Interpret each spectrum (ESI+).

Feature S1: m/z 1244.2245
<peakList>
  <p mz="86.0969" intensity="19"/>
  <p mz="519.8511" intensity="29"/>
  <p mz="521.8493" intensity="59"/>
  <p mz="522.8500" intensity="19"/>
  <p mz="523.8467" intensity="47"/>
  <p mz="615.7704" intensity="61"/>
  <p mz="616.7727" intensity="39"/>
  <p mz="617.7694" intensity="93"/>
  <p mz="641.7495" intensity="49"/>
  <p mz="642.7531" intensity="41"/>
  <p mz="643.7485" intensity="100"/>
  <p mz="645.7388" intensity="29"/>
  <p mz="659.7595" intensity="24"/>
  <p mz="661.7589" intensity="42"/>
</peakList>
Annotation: Fragments with one fitting formula: 86.0969 C5H12N+. Retention 54.5 min.

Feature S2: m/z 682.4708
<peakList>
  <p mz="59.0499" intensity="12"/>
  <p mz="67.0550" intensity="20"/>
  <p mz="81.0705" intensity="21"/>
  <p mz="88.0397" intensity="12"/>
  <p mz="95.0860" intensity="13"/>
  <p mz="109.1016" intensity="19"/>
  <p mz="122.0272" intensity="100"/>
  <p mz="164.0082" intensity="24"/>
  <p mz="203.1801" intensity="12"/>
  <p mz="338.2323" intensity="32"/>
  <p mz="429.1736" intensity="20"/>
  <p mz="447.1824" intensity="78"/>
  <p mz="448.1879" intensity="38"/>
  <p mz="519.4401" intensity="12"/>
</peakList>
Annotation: Fragments with one fitting formula: 109.1016 C8H13+, 95.0860 C7H11+, 88.0397 C3H6NO2+, 81.0705 C6H9+, 67.0550 C5H7+, 59.0499 C3H7O+. Retention 53.2 min.

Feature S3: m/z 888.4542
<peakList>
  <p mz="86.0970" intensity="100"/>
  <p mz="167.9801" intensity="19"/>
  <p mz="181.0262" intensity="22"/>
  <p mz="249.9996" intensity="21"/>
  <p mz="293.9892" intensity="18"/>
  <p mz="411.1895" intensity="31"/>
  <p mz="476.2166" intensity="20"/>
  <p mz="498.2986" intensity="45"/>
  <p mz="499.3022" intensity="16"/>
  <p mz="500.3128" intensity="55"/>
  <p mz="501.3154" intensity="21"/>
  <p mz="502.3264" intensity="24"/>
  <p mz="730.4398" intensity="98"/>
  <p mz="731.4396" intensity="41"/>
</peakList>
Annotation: Fragments with one fitting formula: 86.0970 C5H12N+. Retention 53.8 min.

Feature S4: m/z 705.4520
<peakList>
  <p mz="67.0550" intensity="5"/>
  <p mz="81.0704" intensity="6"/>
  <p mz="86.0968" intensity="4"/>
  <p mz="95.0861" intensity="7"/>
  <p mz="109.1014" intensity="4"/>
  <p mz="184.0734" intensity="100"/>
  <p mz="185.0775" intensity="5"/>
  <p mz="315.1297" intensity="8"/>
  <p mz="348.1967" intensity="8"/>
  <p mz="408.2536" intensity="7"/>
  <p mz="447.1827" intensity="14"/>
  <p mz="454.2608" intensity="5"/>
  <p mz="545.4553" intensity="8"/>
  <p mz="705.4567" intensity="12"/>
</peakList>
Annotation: Fragments with one fitting formula: 95.0861 C7H11+, 81.0704 C6H9+. Retention 54.0 min.

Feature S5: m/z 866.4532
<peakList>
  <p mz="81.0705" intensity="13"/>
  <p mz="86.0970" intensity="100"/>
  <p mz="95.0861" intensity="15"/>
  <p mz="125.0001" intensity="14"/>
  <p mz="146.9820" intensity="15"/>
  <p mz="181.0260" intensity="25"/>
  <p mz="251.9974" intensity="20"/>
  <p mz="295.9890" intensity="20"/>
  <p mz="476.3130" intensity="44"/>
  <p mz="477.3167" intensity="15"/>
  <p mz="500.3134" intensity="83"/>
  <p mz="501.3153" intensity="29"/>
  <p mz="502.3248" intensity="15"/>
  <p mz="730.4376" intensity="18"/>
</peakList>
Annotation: Fragments with one fitting formula: 95.0861 C7H11+, 86.0970 C5H12N+, 81.0705 C6H9+. Retention 53.8 min.

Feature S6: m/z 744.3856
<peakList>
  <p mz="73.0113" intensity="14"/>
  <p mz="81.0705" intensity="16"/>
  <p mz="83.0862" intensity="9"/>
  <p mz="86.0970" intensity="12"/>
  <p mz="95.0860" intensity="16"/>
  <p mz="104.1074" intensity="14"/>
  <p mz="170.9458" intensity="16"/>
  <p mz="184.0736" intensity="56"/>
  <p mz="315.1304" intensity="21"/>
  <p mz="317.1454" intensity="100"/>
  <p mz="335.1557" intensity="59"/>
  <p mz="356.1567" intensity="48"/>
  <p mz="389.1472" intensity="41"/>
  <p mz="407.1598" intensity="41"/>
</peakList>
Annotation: Fragments with one fitting formula: 104.1074 C5H14NO+, 95.0860 C7H11+, 86.0970 C5H12N+, 83.0862 C6H11+, 81.0705 C6H9+. Retention 53.8 min.

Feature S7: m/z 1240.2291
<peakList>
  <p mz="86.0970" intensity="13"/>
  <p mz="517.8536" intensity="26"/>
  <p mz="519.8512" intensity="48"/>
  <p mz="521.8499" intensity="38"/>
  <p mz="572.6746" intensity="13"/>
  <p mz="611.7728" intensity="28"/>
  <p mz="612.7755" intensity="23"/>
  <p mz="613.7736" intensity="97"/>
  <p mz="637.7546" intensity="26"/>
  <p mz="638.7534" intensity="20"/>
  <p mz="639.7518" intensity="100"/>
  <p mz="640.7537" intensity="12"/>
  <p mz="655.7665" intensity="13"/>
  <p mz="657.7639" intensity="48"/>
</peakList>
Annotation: Fragments with one fitting formula: 86.0970 C5H12N+. Retention 54.5 min.

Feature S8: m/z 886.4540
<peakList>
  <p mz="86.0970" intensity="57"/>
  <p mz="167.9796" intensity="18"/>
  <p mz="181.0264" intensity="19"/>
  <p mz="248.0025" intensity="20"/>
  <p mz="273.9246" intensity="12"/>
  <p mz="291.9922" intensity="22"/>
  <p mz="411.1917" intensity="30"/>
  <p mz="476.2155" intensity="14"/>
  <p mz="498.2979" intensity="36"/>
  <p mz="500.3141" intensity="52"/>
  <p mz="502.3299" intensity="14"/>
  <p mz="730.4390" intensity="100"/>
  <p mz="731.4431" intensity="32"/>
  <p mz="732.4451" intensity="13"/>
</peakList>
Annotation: Fragments with one fitting formula: 86.0970 C5H12N+. Retention 54.0 min.

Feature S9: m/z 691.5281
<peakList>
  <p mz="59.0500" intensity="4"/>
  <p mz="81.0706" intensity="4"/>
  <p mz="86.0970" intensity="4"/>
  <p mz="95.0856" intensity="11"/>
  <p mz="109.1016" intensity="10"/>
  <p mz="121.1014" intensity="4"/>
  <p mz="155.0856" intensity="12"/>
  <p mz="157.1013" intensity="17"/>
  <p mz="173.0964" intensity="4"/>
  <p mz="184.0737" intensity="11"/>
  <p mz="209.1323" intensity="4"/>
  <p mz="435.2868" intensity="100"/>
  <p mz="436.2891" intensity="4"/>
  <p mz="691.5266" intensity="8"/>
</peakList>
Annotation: Fragments with one fitting formula: 157.1013 C12H13+, 155.0856 C12H11+, 109.1016 C8H13+, 95.0856 C7H11+. Retention 54.6 min.

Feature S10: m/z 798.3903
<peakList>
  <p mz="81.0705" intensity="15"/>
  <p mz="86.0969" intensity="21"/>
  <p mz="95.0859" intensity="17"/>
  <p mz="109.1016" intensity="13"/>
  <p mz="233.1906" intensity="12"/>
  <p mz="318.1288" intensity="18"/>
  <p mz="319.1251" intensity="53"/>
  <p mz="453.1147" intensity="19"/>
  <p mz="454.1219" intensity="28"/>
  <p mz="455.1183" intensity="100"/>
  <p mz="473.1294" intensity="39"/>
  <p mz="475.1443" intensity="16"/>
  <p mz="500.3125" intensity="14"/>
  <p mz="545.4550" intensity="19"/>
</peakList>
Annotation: Fragments with one fitting formula: 109.1016 C8H13+, 95.0859 C7H11+, 86.0969 C5H12N+, 81.0705 C6H9+. Retention 53.8 min.

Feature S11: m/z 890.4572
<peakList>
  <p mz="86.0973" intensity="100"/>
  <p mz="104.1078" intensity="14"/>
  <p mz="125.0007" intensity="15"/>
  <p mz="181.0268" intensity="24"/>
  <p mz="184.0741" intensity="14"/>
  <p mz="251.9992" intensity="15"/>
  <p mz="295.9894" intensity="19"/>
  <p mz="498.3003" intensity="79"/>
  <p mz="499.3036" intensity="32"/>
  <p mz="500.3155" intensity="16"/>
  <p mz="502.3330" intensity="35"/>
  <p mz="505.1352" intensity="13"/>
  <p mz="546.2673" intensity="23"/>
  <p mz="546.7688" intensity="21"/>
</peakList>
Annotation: Fragments with one fitting formula: 104.1078 C5H14NO+. Retention 53.3 min.

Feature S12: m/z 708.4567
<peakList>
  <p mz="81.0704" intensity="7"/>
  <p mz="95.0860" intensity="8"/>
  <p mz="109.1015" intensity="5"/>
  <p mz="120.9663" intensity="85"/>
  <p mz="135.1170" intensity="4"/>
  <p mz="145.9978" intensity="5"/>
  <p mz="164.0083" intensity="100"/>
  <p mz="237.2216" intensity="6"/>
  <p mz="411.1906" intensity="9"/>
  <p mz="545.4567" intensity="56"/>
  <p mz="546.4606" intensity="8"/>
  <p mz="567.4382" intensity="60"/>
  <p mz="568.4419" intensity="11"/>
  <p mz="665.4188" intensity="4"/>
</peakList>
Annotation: Likely formula C37H68NO8P ([M+Na]+, ion C37H68NNaO8P+). Retention 53.4 min.

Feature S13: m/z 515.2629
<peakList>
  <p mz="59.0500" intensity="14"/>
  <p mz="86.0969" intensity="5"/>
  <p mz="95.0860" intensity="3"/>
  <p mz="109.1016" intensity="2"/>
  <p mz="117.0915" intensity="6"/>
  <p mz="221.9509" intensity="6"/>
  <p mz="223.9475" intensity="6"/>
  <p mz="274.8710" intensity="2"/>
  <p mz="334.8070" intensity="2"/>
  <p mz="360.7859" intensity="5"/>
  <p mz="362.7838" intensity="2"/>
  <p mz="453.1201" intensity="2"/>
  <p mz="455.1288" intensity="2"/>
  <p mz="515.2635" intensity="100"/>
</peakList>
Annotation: Fragments with one fitting formula: 117.0915 C6H13O2+, 109.1016 C8H13+, 95.0860 C7H11+, 86.0969 C5H12N+. Retention 53.5 min.

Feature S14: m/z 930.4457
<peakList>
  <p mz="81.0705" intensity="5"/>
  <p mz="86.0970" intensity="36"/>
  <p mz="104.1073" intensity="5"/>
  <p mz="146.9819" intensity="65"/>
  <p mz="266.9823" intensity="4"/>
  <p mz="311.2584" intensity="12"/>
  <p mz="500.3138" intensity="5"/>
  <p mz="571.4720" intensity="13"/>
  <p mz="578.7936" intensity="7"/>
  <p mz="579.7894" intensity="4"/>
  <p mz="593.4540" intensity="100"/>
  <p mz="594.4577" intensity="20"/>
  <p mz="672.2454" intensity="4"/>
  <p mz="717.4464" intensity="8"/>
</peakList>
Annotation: Fragments with one fitting formula: 104.1073 C5H14NO+, 86.0970 C5H12N+, 81.0705 C6H9+. Retention 54.7 min.

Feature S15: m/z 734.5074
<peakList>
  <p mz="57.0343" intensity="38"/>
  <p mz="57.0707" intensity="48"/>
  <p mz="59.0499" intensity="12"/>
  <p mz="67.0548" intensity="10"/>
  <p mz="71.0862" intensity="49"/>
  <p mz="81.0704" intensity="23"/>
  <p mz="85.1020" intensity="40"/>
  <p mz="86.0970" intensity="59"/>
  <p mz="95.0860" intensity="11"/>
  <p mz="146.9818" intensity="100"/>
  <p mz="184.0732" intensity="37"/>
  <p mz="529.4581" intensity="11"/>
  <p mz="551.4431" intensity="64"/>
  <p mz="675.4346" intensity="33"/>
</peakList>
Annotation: Likely formula C40H74NO7P ([M+Na]+, ion C40H74NNaO7P+). Likely class: Glycerophospholipids. Estimated probability 0.90. Retention 53.5 min.
Peaks: m/z 146.9818 C2H5NaO4P+; m/z 95.0860 C7H11+; m/z 86.0970 C5H12N+; m/z 85.1020 C6H13+; m/z 81.0704 C6H9+; m/z 71.0862 C5H11+; m/z 67.0548 C5H7+; m/z 59.0499 C3H7O+; m/z 57.0707 C4H9+; m/z 57.0343 C3H5O+

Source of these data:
Sample origin: Bathymodiolus childressi
Acquired on: Q Exactive
Preparation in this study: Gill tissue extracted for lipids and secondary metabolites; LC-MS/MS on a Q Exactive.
Material: gill tissue
Project: Bathymodiolus comp
